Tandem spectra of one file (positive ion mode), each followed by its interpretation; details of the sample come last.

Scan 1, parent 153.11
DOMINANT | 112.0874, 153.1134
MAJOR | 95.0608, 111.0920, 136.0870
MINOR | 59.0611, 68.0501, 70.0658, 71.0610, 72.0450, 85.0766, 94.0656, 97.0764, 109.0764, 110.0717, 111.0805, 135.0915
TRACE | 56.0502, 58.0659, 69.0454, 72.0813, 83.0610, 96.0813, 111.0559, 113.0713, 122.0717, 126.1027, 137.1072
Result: Low-mass fragments fit 85.0766 C4H9N2+, 71.0610 C3H7N2+, 70.0658 C4H8N+, 59.0611 C2H7N2+. Commonly read as 70.0658 (proline immonium), though other structures fit. No confident formula. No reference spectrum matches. RT = 0.8 min

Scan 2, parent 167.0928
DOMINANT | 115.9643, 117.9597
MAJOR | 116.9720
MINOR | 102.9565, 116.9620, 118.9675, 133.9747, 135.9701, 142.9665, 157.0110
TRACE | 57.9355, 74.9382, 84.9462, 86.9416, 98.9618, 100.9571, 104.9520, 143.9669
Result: Likely inorganic or metal-containing ion. RT = 0.8 min

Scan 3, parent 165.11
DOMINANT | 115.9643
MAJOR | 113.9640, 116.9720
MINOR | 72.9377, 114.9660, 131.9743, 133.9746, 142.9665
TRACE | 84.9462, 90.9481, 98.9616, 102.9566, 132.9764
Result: Likely inorganic or metal-containing ion. RT = 0.8 min

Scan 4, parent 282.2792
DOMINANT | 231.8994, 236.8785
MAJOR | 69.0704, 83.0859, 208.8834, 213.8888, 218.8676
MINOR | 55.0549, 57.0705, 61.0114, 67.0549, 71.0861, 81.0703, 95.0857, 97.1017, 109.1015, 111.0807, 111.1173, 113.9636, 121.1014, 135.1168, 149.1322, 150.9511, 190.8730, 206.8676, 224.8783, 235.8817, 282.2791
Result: Low-mass fragments fit 111.1173 C8H15+, 111.0807 C7H11O+, 109.1015 C8H13+, 97.1017 C7H13+, 95.0857 C7H11+, 83.0859 C6H11+, 81.0703 C6H9+, 71.0861 C5H11+, 69.0704 C5H9+, 67.0549 C5H7+, 57.0705 C4H9+, 55.0549 C4H7+. No confident formula. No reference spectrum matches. RT = 0.8 min

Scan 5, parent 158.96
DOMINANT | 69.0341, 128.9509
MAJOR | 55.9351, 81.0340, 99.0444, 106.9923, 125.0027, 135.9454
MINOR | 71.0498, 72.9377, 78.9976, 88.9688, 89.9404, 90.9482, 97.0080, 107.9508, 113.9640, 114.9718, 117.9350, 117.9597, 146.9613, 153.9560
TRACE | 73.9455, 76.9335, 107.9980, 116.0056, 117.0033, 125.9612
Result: Likely inorganic or metal-containing ion. RT = 0.9 min

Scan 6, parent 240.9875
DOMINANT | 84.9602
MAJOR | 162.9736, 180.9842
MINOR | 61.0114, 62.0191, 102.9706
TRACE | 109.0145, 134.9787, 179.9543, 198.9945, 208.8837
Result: Likely inorganic or metal-containing ion. RT = 0.9 min

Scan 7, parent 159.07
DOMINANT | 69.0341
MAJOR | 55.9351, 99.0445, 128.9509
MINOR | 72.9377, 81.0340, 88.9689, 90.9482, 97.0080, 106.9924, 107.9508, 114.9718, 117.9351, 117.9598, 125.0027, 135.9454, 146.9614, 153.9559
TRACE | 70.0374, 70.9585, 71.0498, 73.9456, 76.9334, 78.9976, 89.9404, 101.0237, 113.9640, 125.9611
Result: No confident formula. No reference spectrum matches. RT = 0.9 min

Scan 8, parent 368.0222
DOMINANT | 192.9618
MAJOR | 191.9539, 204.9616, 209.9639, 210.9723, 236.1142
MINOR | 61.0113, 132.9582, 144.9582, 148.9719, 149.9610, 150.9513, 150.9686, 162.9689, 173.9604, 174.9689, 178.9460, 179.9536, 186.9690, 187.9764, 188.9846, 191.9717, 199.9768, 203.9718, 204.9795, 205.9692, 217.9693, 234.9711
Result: Likely inorganic or metal-containing ion. RT = 0.9 min

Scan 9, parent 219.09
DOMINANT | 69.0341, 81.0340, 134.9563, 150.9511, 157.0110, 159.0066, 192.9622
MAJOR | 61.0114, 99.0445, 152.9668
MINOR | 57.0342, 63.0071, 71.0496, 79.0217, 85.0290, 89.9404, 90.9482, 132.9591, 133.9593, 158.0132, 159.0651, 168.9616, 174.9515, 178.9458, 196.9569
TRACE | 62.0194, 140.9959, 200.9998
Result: Low-mass fragments fit 99.0445 C5H7O2+, 85.0290 C4H5O2+, 81.0340 C5H5O+, 71.0496 C4H7O+, 69.0341 C4H5O+, 57.0342 C3H5O+. No confident formula. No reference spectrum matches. RT = 0.9 min

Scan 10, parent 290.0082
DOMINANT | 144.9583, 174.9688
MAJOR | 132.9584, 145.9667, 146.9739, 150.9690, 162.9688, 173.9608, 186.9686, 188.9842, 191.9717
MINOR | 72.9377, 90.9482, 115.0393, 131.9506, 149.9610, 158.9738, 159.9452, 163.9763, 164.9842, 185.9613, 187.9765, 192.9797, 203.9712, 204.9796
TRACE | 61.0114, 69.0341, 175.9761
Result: Likely inorganic or metal-containing ion. RT = 0.9 min

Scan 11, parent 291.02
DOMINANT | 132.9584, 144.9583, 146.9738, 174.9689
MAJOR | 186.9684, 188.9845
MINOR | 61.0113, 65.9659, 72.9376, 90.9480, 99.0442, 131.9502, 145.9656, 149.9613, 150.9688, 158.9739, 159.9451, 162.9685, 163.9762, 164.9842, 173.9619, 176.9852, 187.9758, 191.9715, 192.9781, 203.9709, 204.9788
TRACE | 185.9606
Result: Likely inorganic or metal-containing ion. RT = 0.9 min

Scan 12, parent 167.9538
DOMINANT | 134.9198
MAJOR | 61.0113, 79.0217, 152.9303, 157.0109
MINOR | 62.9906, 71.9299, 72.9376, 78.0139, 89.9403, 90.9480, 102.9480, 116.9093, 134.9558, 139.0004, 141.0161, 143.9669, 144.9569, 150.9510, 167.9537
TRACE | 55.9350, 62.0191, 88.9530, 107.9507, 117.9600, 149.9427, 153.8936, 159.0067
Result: Probably not a sample metabolite as such: iron adduct ion, FeC2H8O3S+. RT = 0.9 min

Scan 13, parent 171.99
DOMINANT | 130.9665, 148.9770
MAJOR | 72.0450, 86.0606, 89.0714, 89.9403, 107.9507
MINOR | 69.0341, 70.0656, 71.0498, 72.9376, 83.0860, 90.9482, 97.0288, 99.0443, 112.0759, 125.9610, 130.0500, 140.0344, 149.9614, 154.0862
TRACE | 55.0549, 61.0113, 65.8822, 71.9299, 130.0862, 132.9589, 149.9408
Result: Likely inorganic or metal-containing ion. RT = 0.9 min

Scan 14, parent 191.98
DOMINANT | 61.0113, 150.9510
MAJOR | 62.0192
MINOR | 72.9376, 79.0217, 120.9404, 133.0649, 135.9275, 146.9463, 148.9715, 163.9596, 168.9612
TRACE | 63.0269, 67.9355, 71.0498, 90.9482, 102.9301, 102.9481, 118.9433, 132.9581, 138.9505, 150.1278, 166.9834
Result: Likely inorganic or metal-containing ion. RT = 0.9 min

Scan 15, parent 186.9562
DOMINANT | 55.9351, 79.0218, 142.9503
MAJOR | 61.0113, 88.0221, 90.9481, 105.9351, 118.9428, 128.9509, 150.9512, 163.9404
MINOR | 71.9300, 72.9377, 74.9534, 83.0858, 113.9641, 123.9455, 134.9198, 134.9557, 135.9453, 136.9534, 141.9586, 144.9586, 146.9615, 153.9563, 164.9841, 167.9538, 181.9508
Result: Likely inorganic or metal-containing ion. RT = 0.9 min

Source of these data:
Species: Euphorbiaceae
Instrument: Q-Exactive Plus
Preparation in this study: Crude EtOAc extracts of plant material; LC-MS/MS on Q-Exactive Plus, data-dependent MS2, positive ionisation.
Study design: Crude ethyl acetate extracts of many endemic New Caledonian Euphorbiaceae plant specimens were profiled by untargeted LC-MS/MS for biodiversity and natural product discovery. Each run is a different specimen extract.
Setting: New Caledonia
Extract: ethyl acetate
Method: Q-Exactive Plus, ddMS2, positive mode
Material: plant crude extract
Data set: New Caledonian Euphorbiaceae part2
